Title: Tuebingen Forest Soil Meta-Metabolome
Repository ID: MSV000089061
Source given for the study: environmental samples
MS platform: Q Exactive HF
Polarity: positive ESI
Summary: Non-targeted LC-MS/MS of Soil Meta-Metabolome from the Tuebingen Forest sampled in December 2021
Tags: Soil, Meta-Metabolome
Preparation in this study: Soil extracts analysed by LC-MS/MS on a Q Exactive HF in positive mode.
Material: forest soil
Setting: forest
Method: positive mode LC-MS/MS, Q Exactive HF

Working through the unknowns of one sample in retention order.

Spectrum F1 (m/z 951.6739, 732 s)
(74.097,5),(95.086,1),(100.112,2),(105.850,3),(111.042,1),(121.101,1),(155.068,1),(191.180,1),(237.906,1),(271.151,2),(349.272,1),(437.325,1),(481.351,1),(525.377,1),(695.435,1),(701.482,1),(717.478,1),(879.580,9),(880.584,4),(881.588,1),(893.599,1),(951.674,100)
Likely formula C52H96O13 ([M+Na]+, ion C52H96NaO13+). Another ion of the same compound would help confirm this. Confidence 0.84.
Peak assignments: 95.086 = C7H11+; 111.042 = C4H8NaO2+; 155.068 = C6H12NaO3+; 191.180 = C14H23+; 271.151 = C12H24NaO5+; 349.272 = C20H38NaO3+; 437.325 = C24H46NaO5+; 481.351 = C26H50NaO6+; 525.377 = C28H54NaO7+; 695.435 = C36H64NaO11+; 879.580 = C47H84NaO13+ loss of C5H12; 893.599 = C48H86NaO13+ loss of C4H10; 951.674 = C52H96NaO13+ (precursor)

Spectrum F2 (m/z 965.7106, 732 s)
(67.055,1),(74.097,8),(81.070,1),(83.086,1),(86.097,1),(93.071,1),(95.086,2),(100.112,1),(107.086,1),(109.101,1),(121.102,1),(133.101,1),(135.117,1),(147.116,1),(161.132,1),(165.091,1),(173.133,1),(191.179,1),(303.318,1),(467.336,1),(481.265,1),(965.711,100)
Low-mass fragments fit 173.133 C13H17+, 109.101 C8H13+, 107.086 C8H11+, 100.112 C6H14N+, 95.086 C7H11+, 86.097 C5H12N+, 83.086 C6H11+, 81.070 C6H9+. Formula: undetermined. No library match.

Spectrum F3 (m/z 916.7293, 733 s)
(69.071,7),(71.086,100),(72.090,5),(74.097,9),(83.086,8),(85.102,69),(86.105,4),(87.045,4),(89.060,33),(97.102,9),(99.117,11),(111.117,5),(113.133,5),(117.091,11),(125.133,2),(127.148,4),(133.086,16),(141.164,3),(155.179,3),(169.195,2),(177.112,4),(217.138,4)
Low-mass fragments fit 117.091 C6H13O2+, 113.133 C8H17+, 99.117 C7H15+, 97.102 C7H13+, 89.060 C4H9O2+, 85.102 C6H13+, 83.086 C6H11+. Possible markers: 89.060 (polyethylene glycol unit). Formula: undetermined. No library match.

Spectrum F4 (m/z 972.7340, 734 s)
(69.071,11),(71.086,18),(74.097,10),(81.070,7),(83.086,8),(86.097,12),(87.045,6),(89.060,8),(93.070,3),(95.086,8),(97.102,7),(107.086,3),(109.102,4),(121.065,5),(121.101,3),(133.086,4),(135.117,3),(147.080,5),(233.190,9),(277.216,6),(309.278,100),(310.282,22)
Low-mass fragments fit 121.065 C8H9O+, 97.102 C7H13+, 95.086 C7H11+, 89.060 C4H9O2+, 87.045 C4H7O2+, 86.097 C5H12N+, 83.086 C6H11+, 81.070 C6H9+, 74.097 C4H12N+. Formula: undetermined. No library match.

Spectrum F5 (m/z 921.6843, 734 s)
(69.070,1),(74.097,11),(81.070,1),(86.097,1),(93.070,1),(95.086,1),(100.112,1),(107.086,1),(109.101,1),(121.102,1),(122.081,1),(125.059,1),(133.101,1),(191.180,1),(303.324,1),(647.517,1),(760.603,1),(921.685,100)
Low-mass fragments fit 122.081 C4H12NO3+, 109.101 C8H13+, 100.112 C6H14N+, 95.086 C7H11+, 93.070 C7H9+, 81.070 C6H9+, 69.070 C5H9+. Formula: undetermined. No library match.

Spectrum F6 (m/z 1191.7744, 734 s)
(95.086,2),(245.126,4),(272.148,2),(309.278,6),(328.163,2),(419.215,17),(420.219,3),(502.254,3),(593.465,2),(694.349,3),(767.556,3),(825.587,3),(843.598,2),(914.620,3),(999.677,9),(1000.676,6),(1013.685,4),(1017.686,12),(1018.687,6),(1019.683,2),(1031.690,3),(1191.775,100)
Low-mass fragments fit 95.086 C7H11+. Formula: undetermined. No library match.

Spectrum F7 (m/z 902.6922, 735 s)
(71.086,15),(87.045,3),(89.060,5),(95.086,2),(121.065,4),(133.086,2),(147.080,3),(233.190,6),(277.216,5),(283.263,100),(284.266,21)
[M+NH4]+ of C50H92O12; a weak lead is CCCCCCCCCCCCCCCC(=O)OCCOCCOCCOCCOCCOCCOCCOCCOCCOCCOc1ccc(CCCCCCCC)cc1 or something close to it. Confidence 0.68.
Peak assignments: 71.086 = C5H11+; 233.190 = C16H25O+; 277.216 = C18H29O2+; 283.263 = C18H35O2+
Ranked candidates for C50H92O12 [M+NH4]+: CCCCCCCCCCCCCCCC(=O)OCCOCCOCCOCCOCCOCCOCCOCCOCCOCCOc1ccc(CCCCCCCC)cc1 (68%); not listed (32%)

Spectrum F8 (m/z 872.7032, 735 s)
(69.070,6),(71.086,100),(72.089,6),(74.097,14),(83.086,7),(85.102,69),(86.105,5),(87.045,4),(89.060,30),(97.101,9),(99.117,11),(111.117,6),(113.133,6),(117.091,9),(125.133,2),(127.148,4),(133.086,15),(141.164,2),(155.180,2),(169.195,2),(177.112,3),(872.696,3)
Low-mass fragments fit 117.091 C6H13O2+, 113.133 C8H17+, 111.117 C8H15+, 99.117 C7H15+, 97.101 C7H13+, 89.060 C4H9O2+, 85.102 C6H13+, 83.086 C6H11+, 74.097 C4H12N+. Possible markers: 89.060 (polyethylene glycol unit). Formula: undetermined. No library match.

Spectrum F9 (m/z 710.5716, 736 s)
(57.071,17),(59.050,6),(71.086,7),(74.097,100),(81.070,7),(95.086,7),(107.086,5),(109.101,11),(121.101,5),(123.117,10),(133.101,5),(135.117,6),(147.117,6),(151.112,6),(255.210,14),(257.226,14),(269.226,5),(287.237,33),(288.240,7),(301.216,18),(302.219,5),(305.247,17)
Ion formula probably C45H76NO5+. Confidence 0.63.
Peak assignments: 57.071 = C4H9+; 59.050 = C3H7O+; 71.086 = C5H11+; 81.070 = C6H9+; 95.086 = C7H11+; 107.086 = C8H11+; 109.101 = C8H13+; 151.112 = C10H15O+; 255.210 = C19H27+; 257.226 = C19H29+; 269.226 = C20H29+; 287.237 = C20H31O+; 301.216 = C20H29O2+; 305.247 = C20H33O2+

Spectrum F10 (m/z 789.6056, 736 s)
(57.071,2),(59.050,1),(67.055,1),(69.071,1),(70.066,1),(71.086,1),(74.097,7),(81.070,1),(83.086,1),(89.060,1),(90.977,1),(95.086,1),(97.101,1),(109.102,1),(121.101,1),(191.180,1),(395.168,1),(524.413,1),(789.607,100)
Low-mass fragments fit 109.102 C8H13+, 97.101 C7H13+, 95.086 C7H11+, 89.060 C4H9O2+, 83.086 C6H11+, 81.070 C6H9+. Possible markers: 89.060 (polyethylene glycol unit). Formula: undetermined. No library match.

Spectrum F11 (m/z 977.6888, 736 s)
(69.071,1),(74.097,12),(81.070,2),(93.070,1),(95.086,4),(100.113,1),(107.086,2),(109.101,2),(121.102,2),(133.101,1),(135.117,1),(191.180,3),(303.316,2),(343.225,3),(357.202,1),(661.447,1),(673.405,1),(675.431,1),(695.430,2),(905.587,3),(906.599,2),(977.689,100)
Low-mass fragments fit 109.101 C8H13+, 107.086 C8H11+, 100.113 C6H14N+, 93.070 C7H9+, 81.070 C6H9+. Formula: undetermined. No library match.

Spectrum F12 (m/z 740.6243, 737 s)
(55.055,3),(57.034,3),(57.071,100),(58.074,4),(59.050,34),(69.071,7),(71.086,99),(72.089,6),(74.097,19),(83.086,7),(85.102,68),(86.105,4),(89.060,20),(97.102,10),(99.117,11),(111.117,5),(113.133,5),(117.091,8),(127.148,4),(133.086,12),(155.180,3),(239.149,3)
Ion formula probably C40H86NO10+. Confidence 0.67.
Peak assignments: 57.071 = C4H9+; 59.050 = C3H7O+; 69.071 = C5H9+; 71.086 = C5H11+; 83.086 = C6H11+; 85.102 = C6H13+; 97.102 = C7H13+; 99.117 = C7H15+; 111.117 = C8H15+; 113.133 = C8H17+; 117.091 = C6H13O2+
Ranked candidates for C40H82O10 [M+NH4]+: CCCCCCCCCCCCCOCC(C)OCC(C)OCC(C)OCC(C)OCC(C)OCC(C)OCC(C)OCC(C)OCC(C)O (in silico) (8%); CCCCCCCCCCCCCCCCOCC(C)OCC(C)OCC(C)OCC(C)OCC(C)OCC(C)OCCOCCOCCO (in silico) (3%); not listed (89%)

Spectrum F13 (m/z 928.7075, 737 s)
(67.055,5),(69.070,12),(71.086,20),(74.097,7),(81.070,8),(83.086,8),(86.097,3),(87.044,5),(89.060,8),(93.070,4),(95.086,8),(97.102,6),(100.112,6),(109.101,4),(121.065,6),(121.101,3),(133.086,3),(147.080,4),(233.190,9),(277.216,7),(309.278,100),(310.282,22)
Ion formula probably C52H98NO12+. Another ion of the same compound would help confirm this. Confidence 0.76.
Peak assignments: 67.055 = C5H7+; 69.070 = C5H9+; 71.086 = C5H11+; 74.097 = C4H12N+; 81.070 = C6H9+; 83.086 = C6H11+; 87.044 = C4H7O2+; 95.086 = C7H11+; 97.102 = C7H13+; 100.112 = C6H14N+; 121.065 = C8H9O+; 147.080 = C10H11O+; 233.190 = C16H25O+; 277.216 = C18H29O2+; 309.278 = C20H37O2+

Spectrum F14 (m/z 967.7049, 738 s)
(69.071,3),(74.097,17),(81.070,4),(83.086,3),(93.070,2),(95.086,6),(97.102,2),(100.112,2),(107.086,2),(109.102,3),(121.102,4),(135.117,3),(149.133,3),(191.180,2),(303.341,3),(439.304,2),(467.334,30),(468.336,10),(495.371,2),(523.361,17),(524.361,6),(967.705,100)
Low-mass fragments fit 149.133 C11H17+, 109.102 C8H13+, 107.086 C8H11+, 100.112 C6H14N+, 97.102 C7H13+, 95.086 C7H11+, 93.070 C7H9+, 83.086 C6H11+, 81.070 C6H9+. Formula: undetermined. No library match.

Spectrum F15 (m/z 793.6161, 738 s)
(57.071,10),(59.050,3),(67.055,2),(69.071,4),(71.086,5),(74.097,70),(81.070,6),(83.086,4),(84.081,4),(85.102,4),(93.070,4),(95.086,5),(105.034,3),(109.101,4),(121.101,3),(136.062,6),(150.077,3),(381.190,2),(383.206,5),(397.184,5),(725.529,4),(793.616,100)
Low-mass fragments fit 136.062 C5H6N5+, 109.101 C8H13+, 95.086 C7H11+, 93.070 C7H9+, 84.081 C5H10N+, 74.097 C4H12N+. Formula: undetermined. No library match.

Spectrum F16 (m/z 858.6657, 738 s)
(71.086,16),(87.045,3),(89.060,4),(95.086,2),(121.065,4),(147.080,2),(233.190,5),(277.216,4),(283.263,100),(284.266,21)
[M+NH4]+ of C48H88O11; a weak lead is CCCCCCCCCCCCCCCC(=O)OCCOCCOCCOCCOCCOCCOCCOCCOCCOc1ccc(CCCCCCCC)cc1 or something close to it. Class: Benzene and substituted derivatives. Confidence 0.52.
Peak assignments: 71.086 = C5H11+; 233.190 = C16H25O+; 283.263 = C18H35O2+
Ranked candidates for C48H88O11 [M+NH4]+: CCCCCCCCCCCCCCCC(=O)OCCOCCOCCOCCOCCOCCOCCOCCOCCOc1ccc(CCCCCCCC)cc1 (43%); CCCCCCCCCCCCCCCC(=O)OCCOCCOCCOCCOCCOCCOCCOCCOCCOc1ccc(C(C)(C)CC(C)(C)C)cc1 (in silico) (3%); not listed (54%)

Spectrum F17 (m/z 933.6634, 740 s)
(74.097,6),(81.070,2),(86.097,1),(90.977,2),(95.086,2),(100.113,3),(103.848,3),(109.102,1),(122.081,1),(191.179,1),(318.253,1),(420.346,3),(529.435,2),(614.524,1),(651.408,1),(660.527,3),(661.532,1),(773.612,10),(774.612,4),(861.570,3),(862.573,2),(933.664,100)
Low-mass fragments fit 122.081 C4H12NO3+, 109.102 C8H13+, 100.113 C6H14N+, 95.086 C7H11+, 86.097 C5H12N+, 81.070 C6H9+. Formula: undetermined. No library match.

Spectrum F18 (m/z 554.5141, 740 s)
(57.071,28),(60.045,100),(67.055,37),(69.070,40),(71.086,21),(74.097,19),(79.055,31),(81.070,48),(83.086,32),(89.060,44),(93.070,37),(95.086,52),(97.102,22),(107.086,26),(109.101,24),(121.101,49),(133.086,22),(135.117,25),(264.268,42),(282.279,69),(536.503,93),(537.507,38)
Likely formula C34H67NO4 ([M+H]+, ion C34H68NO4+). Confidence 0.97.
Peak assignments: 57.071 = C4H9+; 60.045 = C2H6NO+; 67.055 = C5H7+; 69.070 = C5H9+; 71.086 = C5H11+; 74.097 = C4H12N+; 79.055 = C6H7+; 81.070 = C6H9+; 83.086 = C6H11+; 93.070 = C7H9+; 95.086 = C7H11+; 97.102 = C7H13+; 107.086 = C8H11+; 109.101 = C8H13+; 264.268 = C18H34N+; 282.279 = C18H36NO+; 536.503 = C34H66NO3+ loss of H2O

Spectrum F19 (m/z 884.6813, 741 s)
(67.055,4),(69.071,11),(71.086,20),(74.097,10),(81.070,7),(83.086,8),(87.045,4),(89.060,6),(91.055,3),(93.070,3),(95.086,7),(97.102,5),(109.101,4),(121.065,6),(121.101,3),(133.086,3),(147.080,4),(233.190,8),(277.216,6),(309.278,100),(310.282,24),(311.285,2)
Likely formula C50H90O11 ([M+NH4]+, ion C50H94NO11+). Confidence 0.78.
Peak assignments: 67.055 = C5H7+; 69.071 = C5H9+; 71.086 = C5H11+; 81.070 = C6H9+; 83.086 = C6H11+; 87.045 = C4H7O2+; 95.086 = C7H11+; 97.102 = C7H13+; 121.065 = C8H9O+; 233.190 = C16H25O+; 277.216 = C18H29O2+; 309.278 = C20H37O2+
Ranked candidates for C50H90O11 [M+NH4]+: CCCCCCCCC=CCCCCCCCC(=O)OCCOCCOCCOCCOCCOCCOCCOCCOCCOc1ccc(CCCCCCCC)cc1 (in silico) (20%); not listed (80%)

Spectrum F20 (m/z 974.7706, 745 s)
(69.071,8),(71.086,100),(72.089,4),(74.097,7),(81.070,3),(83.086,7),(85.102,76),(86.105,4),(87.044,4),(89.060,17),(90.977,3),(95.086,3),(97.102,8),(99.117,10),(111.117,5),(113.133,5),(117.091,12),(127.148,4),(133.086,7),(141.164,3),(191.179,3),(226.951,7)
Low-mass fragments fit 117.091 C6H13O2+, 99.117 C7H15+, 97.102 C7H13+, 89.060 C4H9O2+, 85.102 C6H13+, 83.086 C6H11+. Possible markers: 89.060 (polyethylene glycol unit). Formula: undetermined. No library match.

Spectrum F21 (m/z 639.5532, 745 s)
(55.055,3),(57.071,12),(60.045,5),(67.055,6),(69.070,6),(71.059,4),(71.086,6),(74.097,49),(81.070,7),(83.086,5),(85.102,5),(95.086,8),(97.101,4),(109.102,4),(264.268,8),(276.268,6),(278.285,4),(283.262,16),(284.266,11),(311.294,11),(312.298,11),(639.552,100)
Low-mass fragments fit 109.102 C8H13+, 97.101 C7H13+, 95.086 C7H11+, 85.102 C6H13+, 83.086 C6H11+, 81.070 C6H9+, 74.097 C4H12N+, 69.070 C5H9+. Formula: undetermined. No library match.

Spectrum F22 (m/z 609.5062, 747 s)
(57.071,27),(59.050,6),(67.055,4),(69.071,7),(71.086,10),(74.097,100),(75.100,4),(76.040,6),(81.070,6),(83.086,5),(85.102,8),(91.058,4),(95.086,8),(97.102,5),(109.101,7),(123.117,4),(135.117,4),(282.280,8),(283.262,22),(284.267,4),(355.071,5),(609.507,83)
Low-mass fragments fit 109.101 C8H13+, 95.086 C7H11+, 81.070 C6H9+, 76.040 C2H6NO2+. Formula: undetermined. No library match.
